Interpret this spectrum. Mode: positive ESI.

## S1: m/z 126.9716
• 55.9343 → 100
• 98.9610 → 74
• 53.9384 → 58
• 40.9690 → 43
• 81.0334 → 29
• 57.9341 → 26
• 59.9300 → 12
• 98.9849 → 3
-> Reads as inorganic or metal-containing ion. Confidence 0.80. tR 0.3 min.

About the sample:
Listed for the study as a whole: Aspergillus parvulus, Aspergillus christenseniae, Talaromyces islandicus, Penicillium cf. griseofulvum
Acquired on: 6545 Q-TOF LC/MS
Study: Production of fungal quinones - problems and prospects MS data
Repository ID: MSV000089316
